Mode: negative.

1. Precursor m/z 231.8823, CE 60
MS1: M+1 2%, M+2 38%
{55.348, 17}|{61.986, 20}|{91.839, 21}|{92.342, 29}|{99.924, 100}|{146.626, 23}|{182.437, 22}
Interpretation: Likely inorganic or metal-containing ion. A better scan would help confirm this. Confidence 0.78. Retention time: 41 s.

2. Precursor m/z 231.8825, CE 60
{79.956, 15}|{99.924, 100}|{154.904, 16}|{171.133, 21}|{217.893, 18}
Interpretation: Likely inorganic or metal-containing ion. Confidence 0.65. Retention time: 54 s.

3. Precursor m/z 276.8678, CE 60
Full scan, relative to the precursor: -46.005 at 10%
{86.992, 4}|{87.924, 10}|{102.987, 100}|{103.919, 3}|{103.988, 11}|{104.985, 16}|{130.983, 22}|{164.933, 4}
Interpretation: Likely inorganic or metal-containing ion. Confidence 0.80. Retention time: 58 s.

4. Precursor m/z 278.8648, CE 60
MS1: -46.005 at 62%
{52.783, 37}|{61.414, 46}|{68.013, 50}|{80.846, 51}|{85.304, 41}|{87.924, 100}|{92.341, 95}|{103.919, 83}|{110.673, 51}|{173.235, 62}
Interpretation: Likely inorganic or metal-containing ion. Confidence 0.80. Retention time: 53 s.

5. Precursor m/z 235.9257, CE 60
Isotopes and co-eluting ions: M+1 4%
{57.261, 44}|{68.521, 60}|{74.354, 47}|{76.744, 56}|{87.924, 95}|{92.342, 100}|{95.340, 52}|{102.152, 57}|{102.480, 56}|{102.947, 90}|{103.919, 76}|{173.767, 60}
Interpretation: Likely inorganic or metal-containing ion. Confidence 0.80. Retention time: 45 s.

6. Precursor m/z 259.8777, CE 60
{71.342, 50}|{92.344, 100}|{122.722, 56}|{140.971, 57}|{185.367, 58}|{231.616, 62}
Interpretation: Likely inorganic or metal-containing ion. A better scan would help confirm this. Confidence 0.78. Retention time: 54 s.

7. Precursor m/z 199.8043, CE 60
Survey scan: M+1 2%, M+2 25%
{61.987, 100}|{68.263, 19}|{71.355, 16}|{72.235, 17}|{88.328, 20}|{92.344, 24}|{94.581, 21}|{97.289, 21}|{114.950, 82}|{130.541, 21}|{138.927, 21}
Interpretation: Likely inorganic or metal-containing ion. A better scan would help confirm this. Confidence 0.78. Retention time: 51 s.

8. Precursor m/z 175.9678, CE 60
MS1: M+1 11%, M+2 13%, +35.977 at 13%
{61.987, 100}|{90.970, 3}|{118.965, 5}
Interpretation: Likely inorganic or metal-containing ion. Confidence 0.80. Retention time: 60 s.

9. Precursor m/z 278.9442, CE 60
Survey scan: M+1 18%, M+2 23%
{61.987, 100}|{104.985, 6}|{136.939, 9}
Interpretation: Likely inorganic or metal-containing ion. Confidence 0.80. Retention time: 60 s.

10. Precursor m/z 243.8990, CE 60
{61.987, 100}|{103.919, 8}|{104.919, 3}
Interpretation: Likely inorganic or metal-containing ion. A better scan would help confirm this. Confidence 0.78. Retention time: 45 s.

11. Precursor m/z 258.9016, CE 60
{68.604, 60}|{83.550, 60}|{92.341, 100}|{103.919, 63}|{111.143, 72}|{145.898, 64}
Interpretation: Likely inorganic or metal-containing ion. A better scan would help confirm this. Confidence 0.78. Retention time: 47 s.

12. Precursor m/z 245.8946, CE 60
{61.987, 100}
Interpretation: Likely inorganic or metal-containing ion. A better scan would help confirm this. Confidence 0.78. Retention time: 47 s.

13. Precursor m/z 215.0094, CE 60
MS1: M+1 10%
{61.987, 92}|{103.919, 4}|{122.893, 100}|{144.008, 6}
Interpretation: Likely inorganic or metal-containing ion. Confidence 0.80. Retention time: 55 s.

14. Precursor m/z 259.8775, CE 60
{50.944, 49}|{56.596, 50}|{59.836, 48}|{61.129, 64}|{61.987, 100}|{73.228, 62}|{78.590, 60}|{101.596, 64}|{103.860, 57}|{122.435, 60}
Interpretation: Likely inorganic or metal-containing ion. A better scan would help confirm this. Confidence 0.78. Retention time: 41 s.

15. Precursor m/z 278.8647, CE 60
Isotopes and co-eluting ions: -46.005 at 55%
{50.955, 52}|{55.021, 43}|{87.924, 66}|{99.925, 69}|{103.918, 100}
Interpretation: Likely inorganic or metal-containing ion. Confidence 0.65. Retention time: 40 s.

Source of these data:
Source: Rattus norvegicus
MS platform: Thermo Q Exactive Orbitrap
Run details: material: feces; treatment: normal saline (control); health: healthy control; chromatography: Reversed phase; ACQUITY UPLC HSS T3 (100 x 2.1mm, 1.8um); sample source: normal saline; concentration: 0.90%
Study: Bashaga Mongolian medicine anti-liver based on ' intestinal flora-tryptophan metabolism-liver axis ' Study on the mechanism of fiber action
